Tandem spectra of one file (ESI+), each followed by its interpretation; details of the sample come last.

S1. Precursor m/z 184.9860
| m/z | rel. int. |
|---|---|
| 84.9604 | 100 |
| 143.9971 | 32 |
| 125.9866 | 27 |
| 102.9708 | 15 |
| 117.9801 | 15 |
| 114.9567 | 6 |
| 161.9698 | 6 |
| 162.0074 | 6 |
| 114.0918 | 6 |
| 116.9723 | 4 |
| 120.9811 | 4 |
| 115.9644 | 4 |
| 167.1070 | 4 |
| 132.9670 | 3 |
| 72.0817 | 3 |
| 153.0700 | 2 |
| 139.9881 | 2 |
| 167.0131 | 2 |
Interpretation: Likely inorganic or metal-containing ion. (p = 0.80). RT 13.6 min.

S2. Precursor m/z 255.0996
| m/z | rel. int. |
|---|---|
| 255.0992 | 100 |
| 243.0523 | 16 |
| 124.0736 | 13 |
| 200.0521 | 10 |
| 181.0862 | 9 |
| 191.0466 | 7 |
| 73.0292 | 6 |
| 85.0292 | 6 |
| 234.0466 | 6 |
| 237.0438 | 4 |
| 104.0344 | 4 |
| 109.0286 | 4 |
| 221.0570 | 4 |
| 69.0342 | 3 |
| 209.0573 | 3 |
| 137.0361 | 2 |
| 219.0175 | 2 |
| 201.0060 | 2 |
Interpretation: The ion is C14H16NaO3+. Another ion of the same compound would help confirm this. RT 13.6 min.

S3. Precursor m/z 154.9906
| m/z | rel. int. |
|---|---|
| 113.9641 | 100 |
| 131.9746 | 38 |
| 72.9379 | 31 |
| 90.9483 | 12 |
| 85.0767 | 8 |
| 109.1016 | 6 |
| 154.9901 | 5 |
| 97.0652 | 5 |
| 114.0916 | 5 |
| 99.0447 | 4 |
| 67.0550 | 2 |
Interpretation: Likely inorganic or metal-containing ion. (p = 0.80). RT 13.7 min.

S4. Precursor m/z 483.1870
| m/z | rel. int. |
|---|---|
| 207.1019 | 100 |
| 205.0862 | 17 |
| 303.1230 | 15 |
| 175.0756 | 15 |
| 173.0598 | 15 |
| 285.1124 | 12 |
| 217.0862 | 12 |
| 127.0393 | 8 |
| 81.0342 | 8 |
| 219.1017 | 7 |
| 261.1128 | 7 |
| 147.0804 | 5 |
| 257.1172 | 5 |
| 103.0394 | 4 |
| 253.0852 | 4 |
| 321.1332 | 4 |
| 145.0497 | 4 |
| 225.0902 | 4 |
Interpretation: Precursor loses C6H12O6 to 303.1230. Formula candidates: C23H31O11+ (86% of fragment height). The first would be C23H30O11 as [M+H]+. Under C23H31O11+: fragments: 321.1332 C17H21O6+, 303.1230 C17H19O5+, 285.1124 C17H17O4+, 261.1128 C15H17O4+, 257.1172 C16H17O3+, 219.1017 C13H15O3+, 217.0862 C13H13O3+, 207.1019 C12H15O3+, 205.0862 C12H13O3+, 175.0756 C11H11O2+, 173.0598 C11H9O2+, 147.0804 C10H11O+, 127.0393 C6H7O3+, 103.0394 C4H7O3+, 81.0342 C5H5O+. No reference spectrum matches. RT 13.7 min.

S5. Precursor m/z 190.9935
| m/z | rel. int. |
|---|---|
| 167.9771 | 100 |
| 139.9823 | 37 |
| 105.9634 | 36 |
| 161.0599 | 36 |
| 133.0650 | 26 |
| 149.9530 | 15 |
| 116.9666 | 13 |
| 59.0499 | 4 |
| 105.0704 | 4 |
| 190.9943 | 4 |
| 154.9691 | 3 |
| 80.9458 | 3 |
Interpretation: Likely inorganic or metal-containing ion. (p = 0.80). RT 13.7 min.

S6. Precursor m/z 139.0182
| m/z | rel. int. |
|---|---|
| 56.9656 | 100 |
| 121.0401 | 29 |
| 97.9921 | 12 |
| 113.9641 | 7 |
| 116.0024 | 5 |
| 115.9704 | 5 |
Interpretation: Likely calcium adduct ion: CaC4H7N2O+. (p = 0.92). RT 13.8 min.

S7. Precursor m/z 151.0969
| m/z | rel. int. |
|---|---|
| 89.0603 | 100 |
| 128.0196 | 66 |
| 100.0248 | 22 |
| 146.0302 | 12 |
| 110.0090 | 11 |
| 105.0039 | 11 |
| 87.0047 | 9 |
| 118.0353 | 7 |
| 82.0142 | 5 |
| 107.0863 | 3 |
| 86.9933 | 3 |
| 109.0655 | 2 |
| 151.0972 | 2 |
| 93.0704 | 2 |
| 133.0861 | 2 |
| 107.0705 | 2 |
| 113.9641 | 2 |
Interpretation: [M+H]+ of C6H14O4, probably Triethylene glycol, OCCOCCOCCO. Some main peaks are unassigned, so the spectrum may be mixed. RT 13.9 min.

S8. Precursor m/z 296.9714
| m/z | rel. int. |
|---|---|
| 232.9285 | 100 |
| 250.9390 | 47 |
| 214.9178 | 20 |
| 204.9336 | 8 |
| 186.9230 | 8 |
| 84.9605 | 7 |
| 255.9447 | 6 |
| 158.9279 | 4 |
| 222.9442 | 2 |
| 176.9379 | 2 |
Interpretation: Likely inorganic or metal-containing ion. (p = 0.80). RT 13.9 min.

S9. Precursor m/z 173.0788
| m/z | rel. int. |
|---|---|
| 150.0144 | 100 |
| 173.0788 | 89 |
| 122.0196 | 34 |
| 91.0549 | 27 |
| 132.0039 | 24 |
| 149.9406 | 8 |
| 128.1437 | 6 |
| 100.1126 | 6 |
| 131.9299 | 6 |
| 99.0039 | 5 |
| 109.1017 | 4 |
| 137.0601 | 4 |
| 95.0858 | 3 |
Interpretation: The ion is C6H14NaO4+. Another ion of the same compound would help confirm this. Some main peaks are unassigned, so the spectrum may be mixed. RT 13.9 min.

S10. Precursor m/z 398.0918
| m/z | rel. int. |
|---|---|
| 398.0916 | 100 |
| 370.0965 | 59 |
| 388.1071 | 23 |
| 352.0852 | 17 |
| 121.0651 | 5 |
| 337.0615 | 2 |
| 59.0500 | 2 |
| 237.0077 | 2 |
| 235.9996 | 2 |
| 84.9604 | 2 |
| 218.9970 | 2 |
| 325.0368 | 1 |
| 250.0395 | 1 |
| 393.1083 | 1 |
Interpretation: Precursor loses CO to 370.0965, CH2O2 to 352.0852. By mass alone: 121.0651 C8H9O+. Formula: undetermined. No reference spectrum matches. RT 14.0 min.

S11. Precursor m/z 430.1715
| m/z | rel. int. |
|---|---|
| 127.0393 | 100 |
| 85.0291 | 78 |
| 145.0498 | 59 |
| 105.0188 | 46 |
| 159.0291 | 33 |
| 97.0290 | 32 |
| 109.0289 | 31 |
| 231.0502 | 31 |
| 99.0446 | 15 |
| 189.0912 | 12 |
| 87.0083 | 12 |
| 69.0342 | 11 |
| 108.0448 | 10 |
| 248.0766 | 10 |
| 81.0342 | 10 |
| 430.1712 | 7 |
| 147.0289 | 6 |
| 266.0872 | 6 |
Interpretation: [M+NH4]+ of C19H24O10; a weak lead is C=CCc1ccc(OC2OC(COC(=O)CC(=O)O)C(O)C(O)C2O)c(OC)c1 or something close to it. (p = 0.50). RT 14.0 min.
Ranked candidates for C19H24O10 [M+NH4]+: C=CCc1ccc(OC2OC(COC(=O)CC(=O)O)C(O)C(O)C2O)c(OC)c1 26% | none of these 74%
Peak assignments: 430.1712 = C19H28NO10+ (precursor) | 266.0872 = C9H16NO8+ | 248.0766 = C9H14NO7+ | 231.0502 = C9H11O7+ | 189.0912 = C12H13O2+ | 159.0291 = C6H7O5+ | 147.0289 = C5H7O5+ | 145.0498 = C6H9O4+ | 127.0393 = C6H7O3+ | 109.0289 = C6H5O2+ | 105.0188 = C3H5O4+ | 99.0446 = C5H7O2+ | 97.0290 = C5H5O2+ | 87.0083 = C3H3O3+ | 85.0291 = C4H5O2+ | 81.0342 = C5H5O+ | 69.0342 = C4H5O+

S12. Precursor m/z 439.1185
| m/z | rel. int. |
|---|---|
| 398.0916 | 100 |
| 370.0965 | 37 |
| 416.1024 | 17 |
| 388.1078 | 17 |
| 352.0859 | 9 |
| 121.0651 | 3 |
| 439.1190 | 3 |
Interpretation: Formula candidates: C19H23N2O8S+ (87% of fragment height). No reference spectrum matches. RT 14.0 min.

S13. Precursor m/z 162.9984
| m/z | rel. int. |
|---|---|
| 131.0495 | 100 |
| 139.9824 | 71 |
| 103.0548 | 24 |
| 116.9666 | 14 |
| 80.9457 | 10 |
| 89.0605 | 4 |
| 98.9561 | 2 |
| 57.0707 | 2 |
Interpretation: Likely inorganic or metal-containing ion. A better scan would help confirm this. (p = 0.78). RT 14.0 min.

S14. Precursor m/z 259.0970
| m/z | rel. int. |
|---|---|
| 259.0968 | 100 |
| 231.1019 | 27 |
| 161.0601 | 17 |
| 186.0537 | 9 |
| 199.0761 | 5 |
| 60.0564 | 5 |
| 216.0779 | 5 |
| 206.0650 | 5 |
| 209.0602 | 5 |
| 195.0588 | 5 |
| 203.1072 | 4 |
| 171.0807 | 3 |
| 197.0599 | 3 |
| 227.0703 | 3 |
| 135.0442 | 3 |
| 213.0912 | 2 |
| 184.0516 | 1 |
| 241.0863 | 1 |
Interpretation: [M+H]+ of C15H14O4, probably Yangonin, COc1ccc(C=Cc2cc(OC)cc(=O)o2)cc1. Likely class: Kavalactones. (p = 0.82). RT 14.0 min.
Ranked candidates for C15H14O4 [M+H]+: Yangonin, COc1ccc(C=Cc2cc(OC)cc(=O)o2)cc1 82% | none of these 18%
Peak assignments: 259.0968 = C15H15O4+ (precursor) | 241.0863 = C15H13O3+ | 231.1019 = C14H15O3+ | 227.0703 = C14H11O3+ | 216.0779 = C13H12O3+• | 213.0912 = C14H13O2+ | 209.0602 = C14H9O2+ | 203.1072 = C13H15O2+ | 199.0761 = C13H11O2+ | 197.0599 = C13H9O2+ | 171.0807 = C12H11O+ | 161.0601 = C10H9O2+ | 135.0442 = C8H7O2+

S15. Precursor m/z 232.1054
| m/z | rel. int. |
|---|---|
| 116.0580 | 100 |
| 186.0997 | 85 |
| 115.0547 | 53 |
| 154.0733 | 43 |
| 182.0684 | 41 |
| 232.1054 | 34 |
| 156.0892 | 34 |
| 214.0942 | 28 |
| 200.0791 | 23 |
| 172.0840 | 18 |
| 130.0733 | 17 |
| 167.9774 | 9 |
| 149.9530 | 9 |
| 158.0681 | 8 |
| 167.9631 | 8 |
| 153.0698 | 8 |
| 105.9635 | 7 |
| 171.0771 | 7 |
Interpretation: The ion is C14H15O3+. The selected precursor is its M+1 isotope peak. RT 14.1 min.

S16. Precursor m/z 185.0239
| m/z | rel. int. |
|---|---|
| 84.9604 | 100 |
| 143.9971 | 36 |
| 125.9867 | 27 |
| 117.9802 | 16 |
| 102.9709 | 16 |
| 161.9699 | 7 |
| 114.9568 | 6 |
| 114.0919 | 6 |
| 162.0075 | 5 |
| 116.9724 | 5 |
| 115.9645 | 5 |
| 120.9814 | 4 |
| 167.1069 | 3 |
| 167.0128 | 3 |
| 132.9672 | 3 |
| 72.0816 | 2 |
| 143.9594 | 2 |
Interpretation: Likely inorganic or metal-containing ion. (p = 0.80). RT 14.1 min.

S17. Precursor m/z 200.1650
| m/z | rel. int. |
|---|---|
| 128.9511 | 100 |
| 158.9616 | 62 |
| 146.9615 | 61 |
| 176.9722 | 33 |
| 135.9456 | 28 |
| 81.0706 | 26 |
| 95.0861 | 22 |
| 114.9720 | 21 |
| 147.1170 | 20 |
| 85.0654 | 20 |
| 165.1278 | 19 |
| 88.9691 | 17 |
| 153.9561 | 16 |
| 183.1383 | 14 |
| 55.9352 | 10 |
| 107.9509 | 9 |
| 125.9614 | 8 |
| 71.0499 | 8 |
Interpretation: Best ion formula, uncertain: C11H22NO2+. Some main peaks are unassigned, so the spectrum may be mixed. RT 14.2 min.

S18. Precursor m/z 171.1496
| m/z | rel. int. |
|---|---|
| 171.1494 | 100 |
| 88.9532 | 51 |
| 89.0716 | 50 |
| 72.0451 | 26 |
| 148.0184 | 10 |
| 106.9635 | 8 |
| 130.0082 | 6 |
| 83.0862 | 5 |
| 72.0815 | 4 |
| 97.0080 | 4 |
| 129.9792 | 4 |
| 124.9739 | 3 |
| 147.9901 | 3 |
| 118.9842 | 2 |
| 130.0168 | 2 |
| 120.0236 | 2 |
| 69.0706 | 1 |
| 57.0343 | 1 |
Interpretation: The ion is C9H19N2O+. (p = 0.95). RT 14.3 min.
Peak assignments: 171.1494 = C9H19N2O+ (precursor) | 89.0716 = C3H9N2O+ | 83.0862 = C6H11+ | 72.0815 = C4H10N+ | 72.0451 = C3H6NO+

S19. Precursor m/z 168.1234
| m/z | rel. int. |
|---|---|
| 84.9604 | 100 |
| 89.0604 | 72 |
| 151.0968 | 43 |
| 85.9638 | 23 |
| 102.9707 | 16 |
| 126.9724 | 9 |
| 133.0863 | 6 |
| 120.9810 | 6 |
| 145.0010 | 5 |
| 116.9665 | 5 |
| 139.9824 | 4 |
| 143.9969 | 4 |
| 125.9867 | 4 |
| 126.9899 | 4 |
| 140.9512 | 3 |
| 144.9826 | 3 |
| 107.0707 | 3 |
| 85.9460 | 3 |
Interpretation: C6H18NO4+; most likely C6H14O4 as [M+NH4]+. No structure assigned. Some main peaks are unassigned, so the spectrum may be mixed. RT 14.3 min.

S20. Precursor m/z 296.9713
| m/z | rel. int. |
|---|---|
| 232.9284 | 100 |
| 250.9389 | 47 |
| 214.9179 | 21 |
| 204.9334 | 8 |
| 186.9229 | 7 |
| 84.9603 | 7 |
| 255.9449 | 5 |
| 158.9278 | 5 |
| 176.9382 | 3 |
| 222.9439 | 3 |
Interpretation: Likely inorganic or metal-containing ion. (p = 0.80). RT 14.3 min.

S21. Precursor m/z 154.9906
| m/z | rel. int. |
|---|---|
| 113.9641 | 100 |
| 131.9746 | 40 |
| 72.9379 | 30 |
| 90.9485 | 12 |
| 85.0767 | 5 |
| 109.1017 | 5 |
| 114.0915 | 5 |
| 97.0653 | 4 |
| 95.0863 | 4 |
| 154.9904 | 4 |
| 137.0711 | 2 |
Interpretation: Likely inorganic or metal-containing ion. (p = 0.80). RT 14.4 min.

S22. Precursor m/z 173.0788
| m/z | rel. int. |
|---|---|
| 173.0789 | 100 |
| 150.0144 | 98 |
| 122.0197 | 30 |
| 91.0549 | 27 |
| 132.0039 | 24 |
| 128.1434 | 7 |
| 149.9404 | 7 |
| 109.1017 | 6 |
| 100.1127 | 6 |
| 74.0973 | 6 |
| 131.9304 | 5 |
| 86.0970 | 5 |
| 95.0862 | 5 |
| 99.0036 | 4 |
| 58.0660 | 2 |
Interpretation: The ion is C6H14NaO4+. Another ion of the same compound would help confirm this. Some main peaks are unassigned, so the spectrum may be mixed. RT 14.4 min.

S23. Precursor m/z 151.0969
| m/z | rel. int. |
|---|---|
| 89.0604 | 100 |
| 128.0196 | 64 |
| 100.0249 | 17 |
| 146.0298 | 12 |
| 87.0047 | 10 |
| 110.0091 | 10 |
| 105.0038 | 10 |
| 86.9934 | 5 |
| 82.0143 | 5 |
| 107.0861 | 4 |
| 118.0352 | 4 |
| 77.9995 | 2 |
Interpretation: [M+H]+ of C6H14O4, probably Triethylene glycol, OCCOCCOCCO. Some main peaks are unassigned, so the spectrum may be mixed. RT 14.4 min.

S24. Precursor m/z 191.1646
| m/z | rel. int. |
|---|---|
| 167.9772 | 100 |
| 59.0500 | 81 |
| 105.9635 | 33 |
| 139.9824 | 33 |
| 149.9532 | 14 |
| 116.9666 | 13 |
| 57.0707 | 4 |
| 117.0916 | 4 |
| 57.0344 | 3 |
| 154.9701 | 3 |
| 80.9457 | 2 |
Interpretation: C10H23O3+; most likely C10H22O3 as [M+H]+. No structure assigned. Some main peaks are unassigned, so the spectrum may be mixed. RT 14.5 min.

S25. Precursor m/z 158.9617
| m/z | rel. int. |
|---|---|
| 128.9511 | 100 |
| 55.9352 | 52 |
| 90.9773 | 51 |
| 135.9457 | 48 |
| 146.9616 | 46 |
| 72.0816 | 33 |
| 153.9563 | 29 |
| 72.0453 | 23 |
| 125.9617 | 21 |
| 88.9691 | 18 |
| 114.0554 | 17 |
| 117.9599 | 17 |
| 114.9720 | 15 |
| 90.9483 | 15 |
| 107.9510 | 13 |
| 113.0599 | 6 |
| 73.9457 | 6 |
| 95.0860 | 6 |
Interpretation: Likely inorganic or metal-containing ion. (p = 0.80). RT 14.5 min.

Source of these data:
Source: Piper sarmentosum
Instrument: Q Exactive
Sample: material: stem
Project: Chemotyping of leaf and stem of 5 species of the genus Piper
